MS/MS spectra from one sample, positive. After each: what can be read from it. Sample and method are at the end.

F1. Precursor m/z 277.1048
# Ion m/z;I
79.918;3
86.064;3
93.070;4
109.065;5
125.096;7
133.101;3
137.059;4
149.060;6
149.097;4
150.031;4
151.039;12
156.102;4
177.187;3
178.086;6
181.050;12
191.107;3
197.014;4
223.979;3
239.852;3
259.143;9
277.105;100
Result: By mass alone: 156.102 C8H14NO2+, 149.097 C10H13O+, 133.101 C10H13+, 125.096 C8H13O+, 109.065 C7H9O+, 93.070 C7H9+. RT = 164 s

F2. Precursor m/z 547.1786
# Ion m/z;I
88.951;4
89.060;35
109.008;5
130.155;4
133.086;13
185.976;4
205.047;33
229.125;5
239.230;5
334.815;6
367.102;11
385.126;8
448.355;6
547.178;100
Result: Ion C25H32NaO12+, likely [M+Na]+ of C25H32O12; structure open. RT = 166 s.
Annotated peaks: m/z 89.060 C4H9O2+; m/z 133.086 C6H13O3+; m/z 205.047 C9H10NaO4+; m/z 367.102 C17H19O9+; m/z 385.126 C19H22NaO7+; m/z 547.178 C25H32NaO12+ precursor
Candidates for C25H32O12 [M+Na]+, with the chance of each: COc1cc(C2Oc3cc(CCCO)cc(OC4OC(CO)C(O)C(O)C4O)c3OC2CO)ccc1O: 0.08; COc1cc(C2Oc3cc(CCCO)cc(O)c3OC2CO)ccc1OC1OC(CO)C(O)C(O)C1O: 0.07; other: 0.85

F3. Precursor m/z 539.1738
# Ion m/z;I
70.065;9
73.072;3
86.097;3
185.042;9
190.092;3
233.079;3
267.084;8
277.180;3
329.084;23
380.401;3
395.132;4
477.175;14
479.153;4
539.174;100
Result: Precursor loses C2H4O2 to 479.153. By mass alone: 70.065 C4H8N+. RT = 172 s

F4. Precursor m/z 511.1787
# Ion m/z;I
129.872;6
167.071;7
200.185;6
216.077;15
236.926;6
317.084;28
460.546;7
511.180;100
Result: Ion C22H32NaO12+, likely [M+Na]+ of C22H32O12; structure open. RT = 174 s.
Annotated peaks: m/z 167.071 C9H11O3+; m/z 216.077 C11H13NaO3+•; m/z 317.084 C11H18NaO9+; m/z 511.180 C22H32NaO12+ precursor
Candidates for C22H32O12 [M+Na]+, with the chance of each: CC=Cc1cc(OC)c(OC2OC(COC3OCC(O)C(O)C3O)C(O)C(O)C2O)c(OC)c1: 0.14; other: 0.86

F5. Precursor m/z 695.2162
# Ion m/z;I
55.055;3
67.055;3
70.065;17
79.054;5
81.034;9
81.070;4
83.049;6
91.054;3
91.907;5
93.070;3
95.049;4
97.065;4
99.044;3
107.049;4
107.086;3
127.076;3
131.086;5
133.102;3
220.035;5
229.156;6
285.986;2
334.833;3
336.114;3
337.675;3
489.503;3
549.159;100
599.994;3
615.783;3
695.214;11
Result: Precursor loses C6H10O4 to 549.159. By mass alone: 131.086 C10H11+, 83.049 C5H7O+, 81.034 C5H5O+, 70.065 C4H8N+. RT = 175 s

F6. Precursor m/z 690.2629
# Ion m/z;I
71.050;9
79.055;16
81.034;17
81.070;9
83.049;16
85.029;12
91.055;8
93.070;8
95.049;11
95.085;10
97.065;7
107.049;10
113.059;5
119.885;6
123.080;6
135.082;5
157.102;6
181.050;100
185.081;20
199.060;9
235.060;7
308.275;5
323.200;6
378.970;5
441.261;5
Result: Best ion formula, uncertain: C30H44NO17+. This scan alone may not settle the call. RT = 176 s.
Annotated peaks: m/z 71.050 C4H7O+; m/z 79.055 C6H7+; m/z 81.034 C5H5O+; m/z 81.070 C6H9+; m/z 83.049 C5H7O+; m/z 85.029 C4H5O2+; m/z 91.055 C7H7+; m/z 93.070 C7H9+; m/z 95.049 C6H7O+; m/z 95.085 C7H11+; m/z 97.065 C6H9O+; m/z 107.049 C7H7O+; m/z 113.059 C6H9O2+; m/z 123.080 C8H11O+; m/z 157.102 C12H13+; m/z 181.050 C9H9O4+; m/z 185.081 C9H13O4+; m/z 199.060 C9H11O5+; m/z 235.060 C12H11O5+; m/z 323.200 C22H27O2+

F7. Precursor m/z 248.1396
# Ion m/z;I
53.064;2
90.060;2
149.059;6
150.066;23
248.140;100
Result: Ion C13H18N3O2+, likely [M+H]+ of C13H17N3O2; structure open. RT = 177 s.
Annotated peaks: m/z 149.059 C9H9O2+; m/z 150.066 C7H8N3O+; m/z 248.140 C13H18N3O2+ precursor
Candidates for C13H17N3O2 [M+H]+, with the chance of each: 5-amino-3-(2-ethylbutanoyl)-1H-benzimidazol-2-one, CCC(CC)C(=O)n1c(=O)[nH]c2ccc(N)cc21: 0.07; 6-amino-3-(2-ethylbutanoyl)-1H-benzimidazol-2-one, CCC(CC)C(=O)n1c(=O)[nH]c2cc(N)ccc21: 0.04; other: 0.89

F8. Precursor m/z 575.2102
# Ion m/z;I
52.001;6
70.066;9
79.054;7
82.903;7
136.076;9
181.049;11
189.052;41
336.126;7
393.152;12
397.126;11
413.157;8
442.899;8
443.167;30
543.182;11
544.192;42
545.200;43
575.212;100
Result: Precursor loses CH2O to 545.200, C5H8O4 to 443.167, C6H10O5 to 413.157. By mass alone: 136.076 C8H10NO+, 79.054 C6H7+, 70.066 C4H8N+. RT = 179 s

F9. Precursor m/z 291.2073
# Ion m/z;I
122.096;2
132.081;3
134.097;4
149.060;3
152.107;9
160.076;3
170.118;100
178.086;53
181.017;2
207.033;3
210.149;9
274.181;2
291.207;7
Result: Best ion formula, uncertain: C17H27N2O2+. RT = 180 s.
Annotated peaks: m/z 152.107 C9H14NO+; m/z 170.118 C9H16NO2+; m/z 178.086 C10H12NO2+; m/z 210.149 C12H20NO2+; m/z 291.207 C17H27N2O2+ precursor

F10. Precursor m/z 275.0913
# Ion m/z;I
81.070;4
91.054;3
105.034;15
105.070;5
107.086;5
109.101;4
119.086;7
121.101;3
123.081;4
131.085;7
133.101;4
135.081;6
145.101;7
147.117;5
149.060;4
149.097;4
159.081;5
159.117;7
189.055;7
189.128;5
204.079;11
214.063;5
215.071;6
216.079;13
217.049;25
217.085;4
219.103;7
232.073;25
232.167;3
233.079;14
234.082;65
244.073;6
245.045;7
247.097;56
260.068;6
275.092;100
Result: Best ion formula, uncertain: C15H15O5+. The call may need more than this one scan. RT = 185 s.
Annotated peaks: m/z 81.070 C6H9+; m/z 91.054 C7H7+; m/z 105.034 C7H5O+; m/z 105.070 C8H9+; m/z 107.086 C8H11+; m/z 119.086 C9H11+; m/z 123.081 C8H11O+; m/z 131.085 C10H11+; m/z 135.081 C9H11O+; m/z 145.101 C11H13+; m/z 149.060 C9H9O2+; m/z 159.081 C11H11O+; m/z 159.117 C12H15+; m/z 189.055 C11H9O3+; m/z 204.079 C12H12O3+•; m/z 215.071 C13H11O3+; m/z 216.079 C13H12O3+•; m/z 217.049 C12H9O4+; m/z 217.085 C13H13O3+; m/z 232.073 C13H12O4+•; m/z 245.045 C13H9O5+; m/z 247.097 C14H15O4+; m/z 275.092 C15H15O5+ precursor
Candidates for C15H14O5 [M+H]+, with the chance of each: phloretin, O=C(CCc1ccc(O)cc1)c1c(O)cc(O)cc1O: 0.40; other: 0.60

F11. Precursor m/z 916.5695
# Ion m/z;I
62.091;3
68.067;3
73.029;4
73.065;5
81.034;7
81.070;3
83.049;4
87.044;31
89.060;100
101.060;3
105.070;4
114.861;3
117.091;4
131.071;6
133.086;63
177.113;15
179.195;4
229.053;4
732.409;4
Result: [M+NH4]+ of C40H82O21, probably OCCOCCOCCOCCOCCOCCOCCOCCOCCOCCOCCOCCOCCOCCOCCOCCOCCOCCOCCOCCO. Class: Organooxygen compounds. RT = 187 s.
Annotated peaks: m/z 73.029 C3H5O2+; m/z 73.065 C4H9O+; m/z 81.034 C5H5O+; m/z 83.049 C5H7O+; m/z 87.044 C4H7O2+; m/z 89.060 C4H9O2+ (piece *CCOCCO); m/z 131.071 C6H11O3+; m/z 133.086 C6H13O3+ (piece *CCOCCOCCO); m/z 177.113 C8H17O4+ (piece *CCOCCOCCOCCO)
Candidates for C40H82O21 [M+NH4]+, with the chance of each: OCCOCCOCCOCCOCCOCCOCCOCCOCCOCCOCCOCCOCCOCCOCCOCCOCCOCCOCCOCCO: 0.75; other: 0.25

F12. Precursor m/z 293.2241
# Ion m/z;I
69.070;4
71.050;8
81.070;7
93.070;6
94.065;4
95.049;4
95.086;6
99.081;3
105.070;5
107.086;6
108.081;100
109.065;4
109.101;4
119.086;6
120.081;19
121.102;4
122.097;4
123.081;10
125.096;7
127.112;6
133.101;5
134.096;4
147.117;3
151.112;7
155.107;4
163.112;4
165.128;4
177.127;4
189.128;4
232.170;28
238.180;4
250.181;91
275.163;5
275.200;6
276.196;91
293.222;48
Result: By mass alone: 151.112 C10H15O+, 127.112 C8H15O+, 125.096 C8H13O+, 123.081 C8H11O+, 120.081 C8H10N+, 119.086 C9H11+, 108.081 C7H10N+, 107.086 C8H11+, 105.070 C8H9+, 95.086 C7H11+, 93.070 C7H9+, 81.070 C6H9+, 71.050 C4H7O+. RT = 192 s

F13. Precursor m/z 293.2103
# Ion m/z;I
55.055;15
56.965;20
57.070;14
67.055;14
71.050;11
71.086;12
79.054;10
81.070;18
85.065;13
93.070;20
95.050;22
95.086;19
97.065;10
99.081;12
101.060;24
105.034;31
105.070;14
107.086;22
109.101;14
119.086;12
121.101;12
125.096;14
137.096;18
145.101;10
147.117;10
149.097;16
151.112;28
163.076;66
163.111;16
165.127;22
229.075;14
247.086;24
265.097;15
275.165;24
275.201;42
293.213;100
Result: Best ion formula, uncertain: C18H29O3+. RT = 200 s.
Annotated peaks: m/z 55.055 C4H7+; m/z 57.070 C4H9+; m/z 67.055 C5H7+; m/z 71.050 C4H7O+; m/z 71.086 C5H11+; m/z 79.054 C6H7+; m/z 81.070 C6H9+; m/z 85.065 C5H9O+; m/z 93.070 C7H9+; m/z 95.050 C6H7O+; m/z 95.086 C7H11+; m/z 97.065 C6H9O+; m/z 99.081 C6H11O+; m/z 101.060 C5H9O2+; m/z 105.034 C7H5O+; m/z 105.070 C8H9+; m/z 107.086 C8H11+; m/z 109.101 C8H13+; m/z 119.086 C9H11+; m/z 121.101 C9H13+; m/z 125.096 C8H13O+; m/z 137.096 C9H13O+; m/z 145.101 C11H13+; m/z 147.117 C11H15+; m/z 149.097 C10H13O+; m/z 151.112 C10H15O+; m/z 163.076 C10H11O2+; m/z 163.111 C11H15O+; m/z 165.127 C11H17O+; m/z 275.201 C18H27O2+; m/z 293.213 C18H29O3+ precursor

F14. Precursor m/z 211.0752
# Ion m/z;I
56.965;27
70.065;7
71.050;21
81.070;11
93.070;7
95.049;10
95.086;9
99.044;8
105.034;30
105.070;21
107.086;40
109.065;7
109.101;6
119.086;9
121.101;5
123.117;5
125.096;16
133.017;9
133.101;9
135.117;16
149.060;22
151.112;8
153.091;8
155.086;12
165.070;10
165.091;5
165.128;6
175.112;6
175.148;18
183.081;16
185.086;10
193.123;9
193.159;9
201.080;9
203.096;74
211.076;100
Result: Best ion formula, uncertain: C14H11O2+. May be an in-source fragment. RT = 208 s

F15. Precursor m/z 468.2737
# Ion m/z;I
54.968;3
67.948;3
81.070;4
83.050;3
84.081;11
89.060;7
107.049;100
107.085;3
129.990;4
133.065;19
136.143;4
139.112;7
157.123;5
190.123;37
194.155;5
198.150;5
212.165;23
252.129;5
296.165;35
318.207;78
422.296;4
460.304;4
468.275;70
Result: By mass alone: 157.123 C9H17O2+, 139.112 C9H15O+, 107.049 C7H7O+, 89.060 C4H9O2+, 84.081 C5H10N+. Ranked ion formulas (unconfirmed): C28H38NO5+, score 0.40. RT = 220 s

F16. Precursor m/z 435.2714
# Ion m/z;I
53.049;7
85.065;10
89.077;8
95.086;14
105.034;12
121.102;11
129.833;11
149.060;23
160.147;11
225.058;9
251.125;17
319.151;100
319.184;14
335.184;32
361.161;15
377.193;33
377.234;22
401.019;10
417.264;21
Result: Ranked ion formulas (unconfirmed): C23H40NaO6+, score 0.67. The first would be C23H40O6 as [M+Na]+. Assuming C23H40NaO6+: peaks explained: 377.193 C19H30NaO6+, 335.184 C17H28NaO5+, 319.151 C16H24NaO5+, 251.125 C12H20NaO4+, 149.060 C9H9O2+, 121.102 C9H13+, 105.034 C7H5O+, 95.086 C7H11+, 85.065 C5H9O+. RT = 224 s

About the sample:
Source: Homo sapiens
MS platform: Q Exactive
Treatment: bacteriophage therapy with antibiotics
Method: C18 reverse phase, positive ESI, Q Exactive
Material: saliva swab
Time: day 2
Clinical group: Staphylococcus aureus device infection
Extract: methanol-water (4:1)
Dataset: Bacteriophage
